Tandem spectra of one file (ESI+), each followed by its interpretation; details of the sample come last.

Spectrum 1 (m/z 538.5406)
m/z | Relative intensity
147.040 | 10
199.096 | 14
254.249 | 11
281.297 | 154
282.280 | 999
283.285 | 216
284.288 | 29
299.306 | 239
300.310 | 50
[M+H]+ of C34H68N2O2; a weak lead is N-[2-(hexadecanoylamino)ethyl]hexadecanamide, CCCCCCCCCCCCCCCC(=O)NCCNC(=O)CCCCCCCCCCCCCCC or something close to it. Class: Fatty Acyls. What was isolated is the M+1 isotope of that ion. RT 11.3 min.

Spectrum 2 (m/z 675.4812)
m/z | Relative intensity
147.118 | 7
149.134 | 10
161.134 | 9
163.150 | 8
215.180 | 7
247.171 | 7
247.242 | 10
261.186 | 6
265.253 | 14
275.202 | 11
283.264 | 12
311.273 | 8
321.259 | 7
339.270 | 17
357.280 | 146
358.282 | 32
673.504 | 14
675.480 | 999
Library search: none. Candidate ion formulas, none certain: C38H68NaO8+ (score 0.13, explains 80%). Low-mass fragments fit 163.150 C12H19+, 161.134 C12H17+, 149.134 C11H17+. RT 9.6 min.

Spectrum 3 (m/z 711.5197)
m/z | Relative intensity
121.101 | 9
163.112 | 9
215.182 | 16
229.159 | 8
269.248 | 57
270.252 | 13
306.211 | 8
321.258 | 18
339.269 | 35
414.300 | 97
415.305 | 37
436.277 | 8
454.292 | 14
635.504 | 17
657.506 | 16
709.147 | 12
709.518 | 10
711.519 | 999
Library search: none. No formula scored well. RT 10.2 min.

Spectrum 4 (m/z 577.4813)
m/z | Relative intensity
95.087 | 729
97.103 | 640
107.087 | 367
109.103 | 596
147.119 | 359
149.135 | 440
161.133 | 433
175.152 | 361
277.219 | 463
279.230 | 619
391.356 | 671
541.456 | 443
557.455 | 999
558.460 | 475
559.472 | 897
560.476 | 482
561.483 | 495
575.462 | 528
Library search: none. No formula scored well. Precursor loses H2O to 559.472. Low-mass fragments fit 161.133 C12H17+, 147.119 C11H15+, 109.103 C8H13+, 107.087 C8H11+, 97.103 C7H13+, 95.087 C7H11+. RT 9.3 min.

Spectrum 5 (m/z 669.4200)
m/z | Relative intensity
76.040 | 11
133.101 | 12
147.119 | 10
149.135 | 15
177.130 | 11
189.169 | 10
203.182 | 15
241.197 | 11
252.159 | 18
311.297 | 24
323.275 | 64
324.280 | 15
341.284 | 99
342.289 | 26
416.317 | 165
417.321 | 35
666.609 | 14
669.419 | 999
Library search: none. No formula scored well. Low-mass fragments fit 149.135 C11H17+, 147.119 C11H15+, 76.040 C2H6NO2+. RT 11.0 min.

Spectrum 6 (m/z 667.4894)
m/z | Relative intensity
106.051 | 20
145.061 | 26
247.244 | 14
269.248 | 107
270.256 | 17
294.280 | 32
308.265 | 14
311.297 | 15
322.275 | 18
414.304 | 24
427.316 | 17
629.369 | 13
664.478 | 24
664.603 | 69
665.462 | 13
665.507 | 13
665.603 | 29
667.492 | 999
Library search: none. No formula scored well. Low-mass fragments fit 145.061 C5H9N2O3+, 106.051 C3H8NO3+. RT 10.2 min.

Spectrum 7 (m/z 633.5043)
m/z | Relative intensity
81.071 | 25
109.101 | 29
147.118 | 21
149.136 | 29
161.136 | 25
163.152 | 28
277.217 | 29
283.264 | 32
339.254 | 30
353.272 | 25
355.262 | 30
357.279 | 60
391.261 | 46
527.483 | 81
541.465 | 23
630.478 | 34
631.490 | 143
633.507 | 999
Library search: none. No formula scored well. Low-mass fragments fit 147.118 C11H15+, 109.101 C8H13+, 81.071 C6H9+. RT 10.0 min.

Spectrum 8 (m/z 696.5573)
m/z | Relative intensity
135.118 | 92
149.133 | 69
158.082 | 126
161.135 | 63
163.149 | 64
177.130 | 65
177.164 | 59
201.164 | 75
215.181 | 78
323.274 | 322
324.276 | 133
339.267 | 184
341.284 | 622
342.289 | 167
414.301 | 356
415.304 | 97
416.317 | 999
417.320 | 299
[M+H]+ of C44H73NO5; probably CCCCCC=CCC=CCCCCCCCC(=O)OC1CCC2(C)C(CCC3C2CCC2(C)C(C(C)CCC(=O)NCC(=O)O)CCC32)C1 or a near isomer. Class: Steroids and steroid derivatives. RT 10.5 min.
Possible structures for C44H73NO5 [M+H]+ (probability): 0.71 CCCCCC=CCC=CCCCCCCCC(=O)OC1CCC2(C)C(CCC3C2CCC2(C)C(C(C)CCC(=O)NCC(=O)O)CCC32)C1; 0.29 other
Peaks: m/z 135.118 C10H15+; m/z 149.133 C11H17+; m/z 158.082 C7H12NO3+; m/z 163.149 C12H19+; m/z 177.164 C13H21+; m/z 201.164 C15H21+; m/z 215.181 C16H23+; m/z 323.274 C24H35+; m/z 341.284 C24H37O+; m/z 414.301 C26H40NO3+; m/z 416.317 C26H42NO3+

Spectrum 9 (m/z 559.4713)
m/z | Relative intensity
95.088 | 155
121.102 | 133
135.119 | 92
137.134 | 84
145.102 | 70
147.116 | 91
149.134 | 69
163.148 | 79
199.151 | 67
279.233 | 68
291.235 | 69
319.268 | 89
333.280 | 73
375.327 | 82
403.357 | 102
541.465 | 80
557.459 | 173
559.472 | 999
Ion formula probably C36H63O4+. A better scan would help confirm this. RT 9.7 min.
Peaks: m/z 121.102 C9H13+; m/z 135.119 C10H15+; m/z 137.134 C10H17+; m/z 145.102 C11H13+; m/z 149.134 C11H17+; m/z 279.233 C18H31O2+; m/z 291.235 C19H31O2+; m/z 333.280 C22H37O2+; m/z 375.327 C25H43O2+; m/z 403.357 C27H47O2+; m/z 541.465 C36H61O3+ (H2O lost); m/z 559.472 C36H63O4+ (precursor)

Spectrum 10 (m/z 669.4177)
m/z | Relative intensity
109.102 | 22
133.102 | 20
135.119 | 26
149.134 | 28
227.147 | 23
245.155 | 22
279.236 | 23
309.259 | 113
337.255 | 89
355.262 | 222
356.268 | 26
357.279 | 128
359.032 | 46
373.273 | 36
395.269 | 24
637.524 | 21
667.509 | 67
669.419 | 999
C34H62NaO11+; most likely C34H62O11 as [M+Na]+. No structure assigned. Another ion of the same compound would help confirm this. RT 9.3 min.
Peaks: m/z 109.102 C8H13+; m/z 133.102 C10H13+; m/z 149.134 C11H17+; m/z 245.155 C16H21O2+; m/z 279.236 C18H31O2+; m/z 337.255 C24H33O+; m/z 355.262 C22H36NaO2+; m/z 357.279 C22H38NaO2+; m/z 373.273 C22H38NaO3+; m/z 395.269 C19H39O8+; m/z 669.419 C34H62NaO11+ (precursor)

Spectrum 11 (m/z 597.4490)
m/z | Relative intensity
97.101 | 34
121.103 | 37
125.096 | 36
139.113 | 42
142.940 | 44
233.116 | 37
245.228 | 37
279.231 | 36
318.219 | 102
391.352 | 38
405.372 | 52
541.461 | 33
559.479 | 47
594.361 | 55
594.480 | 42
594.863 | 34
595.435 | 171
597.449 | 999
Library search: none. No formula scored well. Low-mass fragments fit 139.113 C9H15O+, 97.101 C7H13+. RT 9.1 min.

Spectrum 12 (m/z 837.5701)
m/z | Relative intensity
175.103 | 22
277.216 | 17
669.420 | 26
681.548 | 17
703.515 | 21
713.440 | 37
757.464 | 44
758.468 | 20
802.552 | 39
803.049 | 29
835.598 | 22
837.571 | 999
Ion formula probably C42H81N2O14+. Another ion of the same compound would help confirm this. RT 11.6 min.

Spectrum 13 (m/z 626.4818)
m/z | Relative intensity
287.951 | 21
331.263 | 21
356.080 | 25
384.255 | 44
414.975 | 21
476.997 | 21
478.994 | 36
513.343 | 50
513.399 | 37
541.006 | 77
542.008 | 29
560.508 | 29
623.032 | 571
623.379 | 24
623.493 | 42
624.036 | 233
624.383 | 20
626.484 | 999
Ion formula probably C32H68NO10+. A better scan would help confirm this. RT 10.7 min.

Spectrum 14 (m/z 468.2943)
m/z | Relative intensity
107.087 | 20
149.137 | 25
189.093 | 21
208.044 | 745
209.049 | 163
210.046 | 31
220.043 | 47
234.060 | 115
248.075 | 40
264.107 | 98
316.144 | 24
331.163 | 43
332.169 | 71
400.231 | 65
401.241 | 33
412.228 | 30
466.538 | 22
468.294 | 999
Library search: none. Candidate ion formulas, none certain: C23H43NNaO7+ (score 0.08, explains 78%). RT 9.6 min.

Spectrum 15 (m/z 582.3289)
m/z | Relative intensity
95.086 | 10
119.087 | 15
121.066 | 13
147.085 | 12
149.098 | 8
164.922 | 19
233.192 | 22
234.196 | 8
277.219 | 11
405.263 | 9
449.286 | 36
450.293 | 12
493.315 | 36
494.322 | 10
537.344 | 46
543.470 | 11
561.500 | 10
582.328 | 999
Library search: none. No formula scored well. Low-mass fragments fit 149.098 C10H13O+, 119.087 C9H11+, 95.086 C7H11+. RT 9.1 min.

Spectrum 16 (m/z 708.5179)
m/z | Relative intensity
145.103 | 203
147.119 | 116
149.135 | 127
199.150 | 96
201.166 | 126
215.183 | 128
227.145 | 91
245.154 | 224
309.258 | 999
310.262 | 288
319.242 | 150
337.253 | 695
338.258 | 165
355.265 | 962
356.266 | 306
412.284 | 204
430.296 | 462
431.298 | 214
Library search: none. No formula scored well. Low-mass fragments fit 145.103 C11H13+. RT 9.2 min.

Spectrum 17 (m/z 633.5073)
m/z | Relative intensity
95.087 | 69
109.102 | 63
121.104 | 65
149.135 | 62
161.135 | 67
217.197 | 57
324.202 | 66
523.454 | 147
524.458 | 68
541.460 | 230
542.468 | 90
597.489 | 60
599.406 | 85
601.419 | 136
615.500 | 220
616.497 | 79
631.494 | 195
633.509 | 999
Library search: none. Candidate ion formulas, none certain: C34H69N2O8+ (score 0.69, explains 76%). The first would be C34H68N2O8 as [M+H]+. If C34H69N2O8+: peaks explained: 615.500 C34H67N2O7+, 597.489 C34H65N2O6+, 541.460 C31H61N2O5+, 523.454 C31H59N2O4+, 324.202 C14H30NO7+, 217.197 C16H25+, 161.135 C12H17+, 149.135 C11H17+, 109.102 C8H13+, 95.087 C7H11+. Precursor loses H2O to 615.500, 2 H2O to 597.489. RT 9.4 min.

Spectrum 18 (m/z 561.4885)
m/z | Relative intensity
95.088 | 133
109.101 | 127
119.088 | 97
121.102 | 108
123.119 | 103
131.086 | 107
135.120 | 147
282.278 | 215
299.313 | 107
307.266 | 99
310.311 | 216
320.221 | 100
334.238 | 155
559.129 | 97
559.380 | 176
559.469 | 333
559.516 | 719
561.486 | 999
Ion formula probably C34H66NaO4+. Another ion of the same compound would help confirm this. Some main peaks are unassigned, so the spectrum may be mixed. RT 10.0 min.

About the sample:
Organism: Homo sapiens
Instrument: maXis
Preparation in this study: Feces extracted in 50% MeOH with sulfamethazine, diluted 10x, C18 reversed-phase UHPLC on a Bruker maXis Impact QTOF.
Treatment: with buffer
Clinical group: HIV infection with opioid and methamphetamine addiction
Method: C18 RP-UHPLC, Bruker maXis Impact
Material: feces
Extract: 50% methanol
Study: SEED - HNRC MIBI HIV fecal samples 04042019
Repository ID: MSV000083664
